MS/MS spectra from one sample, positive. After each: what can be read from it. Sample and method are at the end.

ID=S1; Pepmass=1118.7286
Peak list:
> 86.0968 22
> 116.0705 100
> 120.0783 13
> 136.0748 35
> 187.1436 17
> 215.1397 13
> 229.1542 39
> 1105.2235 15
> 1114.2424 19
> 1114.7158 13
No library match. No formula scored well. By mass alone: 116.0705 C5H10NO2+, 86.0968 C5H12N+. Possible markers: 86.0968 (leucine or isoleucine immonium). tR 6.6 min.

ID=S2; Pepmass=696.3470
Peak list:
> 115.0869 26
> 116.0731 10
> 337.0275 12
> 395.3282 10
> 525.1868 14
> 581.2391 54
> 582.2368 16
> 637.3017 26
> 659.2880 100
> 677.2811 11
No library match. Ranked ion formulas (unconfirmed): C39H44F2N7O3+ (score 0.99, explains 72%). If right, neutral C39H43F2N7O3, [M+H]+. If C39H44F2N7O3+: fragments: 637.3017 C38H39F2N4O3+, 582.2368 C32H30F2N7O2+, 581.2391 C34H31F2N4O3+, 525.1868 C29H23F2N6O2+, 115.0869 C5H11N2O+. tR 11.0 min.

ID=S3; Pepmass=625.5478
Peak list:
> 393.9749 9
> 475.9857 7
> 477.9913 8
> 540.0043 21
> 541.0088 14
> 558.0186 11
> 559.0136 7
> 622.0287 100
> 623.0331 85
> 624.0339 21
Composition C37H73N2O5+; not identified further. This scan alone may not settle the call. Much of the strong signal is not assigned to this ion. tR 10.9 min.

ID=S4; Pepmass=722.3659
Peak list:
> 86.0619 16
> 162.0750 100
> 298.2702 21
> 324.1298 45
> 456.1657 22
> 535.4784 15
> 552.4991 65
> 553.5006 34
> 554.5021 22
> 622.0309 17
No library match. No formula scored well. tR 10.1 min.

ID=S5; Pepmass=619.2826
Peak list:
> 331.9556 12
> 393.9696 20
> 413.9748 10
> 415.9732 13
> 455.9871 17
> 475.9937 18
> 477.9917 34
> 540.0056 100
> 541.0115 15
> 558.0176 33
Best ion formula, uncertain: C27H49NaO12P+. This ion alone may not settle the call. Much of the strong signal is not assigned to this ion. tR 8.4 min.

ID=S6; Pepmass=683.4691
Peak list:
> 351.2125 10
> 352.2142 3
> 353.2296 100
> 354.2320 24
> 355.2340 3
Best ion formula, uncertain: C36H68NaO10+. tR 6.5 min.

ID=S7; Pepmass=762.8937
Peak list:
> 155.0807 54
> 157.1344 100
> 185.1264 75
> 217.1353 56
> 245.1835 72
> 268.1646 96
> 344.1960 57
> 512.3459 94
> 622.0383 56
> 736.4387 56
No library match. No formula scored well. By mass alone: 157.1344 C8H17N2O+. tR 6.1 min.

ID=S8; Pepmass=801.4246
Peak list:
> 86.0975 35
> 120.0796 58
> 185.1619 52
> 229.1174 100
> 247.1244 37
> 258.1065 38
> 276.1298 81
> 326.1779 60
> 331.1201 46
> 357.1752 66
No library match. No formula scored well. By mass alone: 86.0975 C5H12N+. Possible markers: 86.0975 (leucine or isoleucine immonium). tR 6.6 min.

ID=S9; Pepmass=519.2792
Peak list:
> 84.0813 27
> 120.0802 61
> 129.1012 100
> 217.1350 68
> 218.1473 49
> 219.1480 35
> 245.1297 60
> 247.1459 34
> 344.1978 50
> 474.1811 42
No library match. No formula scored well. By mass alone: 84.0813 C5H10N+. Possible markers: 84.0813 (lysine or pipecolate immonium). tR 6.0 min.

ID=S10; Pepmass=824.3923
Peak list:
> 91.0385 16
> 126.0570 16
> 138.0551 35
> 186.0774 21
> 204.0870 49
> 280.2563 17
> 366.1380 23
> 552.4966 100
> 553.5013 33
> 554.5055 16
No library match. No formula scored well. By mass alone: 91.0385 C3H7O3+. tR 10.9 min.

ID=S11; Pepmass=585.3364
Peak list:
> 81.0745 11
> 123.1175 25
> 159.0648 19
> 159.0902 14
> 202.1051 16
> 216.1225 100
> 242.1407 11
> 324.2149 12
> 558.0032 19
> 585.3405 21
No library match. No formula scored well. By mass alone: 123.1175 C9H15+. tR 7.1 min.

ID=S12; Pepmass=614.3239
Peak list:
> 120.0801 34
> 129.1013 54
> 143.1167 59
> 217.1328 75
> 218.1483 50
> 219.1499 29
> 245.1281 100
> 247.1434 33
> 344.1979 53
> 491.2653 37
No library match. No formula scored well. tR 5.9 min.

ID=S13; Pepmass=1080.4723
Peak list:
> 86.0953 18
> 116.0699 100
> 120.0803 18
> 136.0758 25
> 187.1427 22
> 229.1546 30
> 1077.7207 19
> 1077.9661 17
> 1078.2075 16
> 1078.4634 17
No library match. No formula scored well. By mass alone: 116.0699 C5H10NO2+, 86.0953 C5H12N+. Possible markers: 86.0953 (leucine or isoleucine immonium). tR 6.9 min.

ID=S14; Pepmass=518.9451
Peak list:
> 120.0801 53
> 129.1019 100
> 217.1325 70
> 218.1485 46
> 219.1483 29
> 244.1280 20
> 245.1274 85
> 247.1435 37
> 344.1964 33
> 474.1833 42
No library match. No formula scored well. tR 6.0 min.

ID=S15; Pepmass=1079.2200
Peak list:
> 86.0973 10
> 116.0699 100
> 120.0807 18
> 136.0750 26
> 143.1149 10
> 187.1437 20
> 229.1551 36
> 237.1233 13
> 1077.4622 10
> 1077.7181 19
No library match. No formula scored well. By mass alone: 120.0807 C8H10N+, 116.0699 C5H10NO2+, 86.0973 C5H12N+. Possible markers: 120.0807 (phenylalanine immonium). tR 6.7 min.

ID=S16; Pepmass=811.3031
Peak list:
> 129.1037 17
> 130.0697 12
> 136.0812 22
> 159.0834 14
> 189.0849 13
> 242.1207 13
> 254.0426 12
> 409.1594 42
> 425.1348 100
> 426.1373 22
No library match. No formula scored well. tR 7.4 min.

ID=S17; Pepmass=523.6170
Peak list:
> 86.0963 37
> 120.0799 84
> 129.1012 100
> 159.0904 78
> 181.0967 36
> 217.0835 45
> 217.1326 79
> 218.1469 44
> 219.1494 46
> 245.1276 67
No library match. No formula scored well. By mass alone: 86.0963 C5H12N+. Possible markers: 86.0963 (leucine or isoleucine immonium). tR 6.0 min.

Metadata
Source: Solanum tuberosum
Mass spectrometer: maXis Impact
This injection: strain: All Blue; method: C18 reversed-phase, positive polarity, maXis Impact; material: potato tuber; flesh color: Purple; treatment: Steamed
Project: Potato Metabolites - C18-LC-MS/MS - Positive Polarity
Tags: Potato metabolites
MassIVE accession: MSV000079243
